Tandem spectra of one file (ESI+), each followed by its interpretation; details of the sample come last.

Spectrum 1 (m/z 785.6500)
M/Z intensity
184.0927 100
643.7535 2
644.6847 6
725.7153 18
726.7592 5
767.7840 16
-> Composition C45H90N2O6P+; not identified further. This scan alone may not settle the call. It comes off at 22.7 min.

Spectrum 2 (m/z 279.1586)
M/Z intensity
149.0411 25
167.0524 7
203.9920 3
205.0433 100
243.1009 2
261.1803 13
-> Composition C16H23O4+; not identified further. This scan alone may not settle the call. Some main peaks are unassigned, so the spectrum may be mixed. It comes off at 22.7 min.

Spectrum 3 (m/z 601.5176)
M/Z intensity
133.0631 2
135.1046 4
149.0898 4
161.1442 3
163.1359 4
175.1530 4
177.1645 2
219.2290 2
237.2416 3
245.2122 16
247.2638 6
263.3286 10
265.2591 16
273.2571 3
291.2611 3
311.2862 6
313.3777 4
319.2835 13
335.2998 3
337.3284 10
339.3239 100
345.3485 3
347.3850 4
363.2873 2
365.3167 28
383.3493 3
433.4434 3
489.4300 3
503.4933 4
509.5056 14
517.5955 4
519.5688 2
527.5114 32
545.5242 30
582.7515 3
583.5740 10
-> Tentative composition C39H69O4+. It comes off at 22.8 min.

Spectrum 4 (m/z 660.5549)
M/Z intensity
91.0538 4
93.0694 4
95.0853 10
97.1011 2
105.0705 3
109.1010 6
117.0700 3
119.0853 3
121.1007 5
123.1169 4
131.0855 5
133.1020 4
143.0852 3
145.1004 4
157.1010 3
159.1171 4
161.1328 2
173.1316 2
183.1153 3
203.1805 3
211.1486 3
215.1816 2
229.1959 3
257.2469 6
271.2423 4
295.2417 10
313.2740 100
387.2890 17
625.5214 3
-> Tentative composition C41H74NO5+. It comes off at 22.8 min.
Assigned peaks: 95.0853 = C7H11+ | 109.1010 = C8H13+ | 121.1007 = C9H13+ | 123.1169 = C9H15+ | 131.0855 = C10H11+ | 145.1004 = C11H13+ | 159.1171 = C12H15+ | 257.2469 = C16H33O2+ | 271.2423 = C20H31+ | 295.2417 = C22H31+ | 313.2740 = C19H37O3+ | 387.2890 = C25H39O3+

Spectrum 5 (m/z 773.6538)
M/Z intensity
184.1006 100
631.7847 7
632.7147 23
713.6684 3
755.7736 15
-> A weak lead: PE-Cer 42:1;O2, C44H89N2O6P, [M+H]+. This scan alone may not settle the call. It comes off at 23.0 min.

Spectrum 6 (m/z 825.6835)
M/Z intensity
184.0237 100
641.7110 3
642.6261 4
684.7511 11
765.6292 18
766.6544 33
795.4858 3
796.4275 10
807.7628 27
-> Tentative composition C48H94N2O6P+. This scan alone may not settle the call. It comes off at 23.0 min.

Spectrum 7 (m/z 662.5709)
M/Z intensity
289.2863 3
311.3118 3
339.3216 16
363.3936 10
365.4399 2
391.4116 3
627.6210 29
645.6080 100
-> Tentative composition C41H76NO5+. This scan alone may not settle the call. Some main peaks are unassigned, so the spectrum may be mixed. It comes off at 23.0 min.

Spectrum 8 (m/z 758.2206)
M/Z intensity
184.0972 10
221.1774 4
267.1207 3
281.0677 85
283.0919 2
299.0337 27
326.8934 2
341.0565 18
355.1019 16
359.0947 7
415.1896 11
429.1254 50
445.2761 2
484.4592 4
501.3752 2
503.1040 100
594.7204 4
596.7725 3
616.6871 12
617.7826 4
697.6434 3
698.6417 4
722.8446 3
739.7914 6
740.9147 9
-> Reads as siloxane background ion. This scan alone may not settle the call. It comes off at 23.0 min.

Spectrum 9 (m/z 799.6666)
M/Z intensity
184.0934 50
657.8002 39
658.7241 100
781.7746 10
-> Tentative composition C46H92N2O6P+. This scan alone may not settle the call. Some main peaks are unassigned, so the spectrum may be mixed. It comes off at 23.1 min.

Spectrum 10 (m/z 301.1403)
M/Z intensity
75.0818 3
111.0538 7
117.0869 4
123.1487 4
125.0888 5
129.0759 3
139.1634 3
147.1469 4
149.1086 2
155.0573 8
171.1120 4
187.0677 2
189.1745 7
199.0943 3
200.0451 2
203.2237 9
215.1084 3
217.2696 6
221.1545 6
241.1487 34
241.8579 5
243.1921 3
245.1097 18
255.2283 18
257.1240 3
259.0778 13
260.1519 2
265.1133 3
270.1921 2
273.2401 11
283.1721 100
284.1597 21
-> Tentative composition C16H22NaO4+. Some main peaks are unassigned, so the spectrum may be mixed. It comes off at 23.1 min.

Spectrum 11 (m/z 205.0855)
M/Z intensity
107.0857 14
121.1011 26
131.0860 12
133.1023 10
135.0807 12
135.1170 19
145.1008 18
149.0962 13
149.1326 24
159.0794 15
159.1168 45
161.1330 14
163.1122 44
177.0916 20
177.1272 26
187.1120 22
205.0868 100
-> Composition C12H13O3+; not identified further. This scan alone may not settle the call. It comes off at 23.1 min.

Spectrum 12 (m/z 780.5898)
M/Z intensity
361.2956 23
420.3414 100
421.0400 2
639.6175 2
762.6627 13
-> Tentative composition C45H83NO7P+. This scan alone may not settle the call. It comes off at 23.2 min.

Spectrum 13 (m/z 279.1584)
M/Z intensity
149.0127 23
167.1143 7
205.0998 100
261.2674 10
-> Composition C16H23O4+; not identified further. This scan alone may not settle the call. It comes off at 23.3 min.

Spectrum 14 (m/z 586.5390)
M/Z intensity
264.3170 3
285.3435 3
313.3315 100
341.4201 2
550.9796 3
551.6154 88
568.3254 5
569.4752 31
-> Tentative composition C35H72NO5+. This scan alone may not settle the call. It comes off at 23.4 min.

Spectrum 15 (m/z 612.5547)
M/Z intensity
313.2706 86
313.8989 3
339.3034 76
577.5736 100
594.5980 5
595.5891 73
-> Tentative composition C37H74NO5+. Some main peaks are unassigned, so the spectrum may be mixed. It comes off at 23.4 min.

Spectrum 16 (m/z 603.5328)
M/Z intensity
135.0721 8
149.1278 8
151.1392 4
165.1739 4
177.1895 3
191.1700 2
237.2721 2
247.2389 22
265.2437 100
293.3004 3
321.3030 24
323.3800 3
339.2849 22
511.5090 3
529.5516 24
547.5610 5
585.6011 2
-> Tentative composition C39H71O4+. Some main peaks are unassigned, so the spectrum may be mixed. It comes off at 23.4 min.

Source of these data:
Source: Homo sapiens
Instrument: LTQ Orbitrap Velos
Time: 72 h
Material: hepatocarcinoma cell line cells
Treatment: Ebola virus infection
Method: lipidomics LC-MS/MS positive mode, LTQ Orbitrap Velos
Extract: chloroform/methanol lipid phase (MPLEx)
Dataset: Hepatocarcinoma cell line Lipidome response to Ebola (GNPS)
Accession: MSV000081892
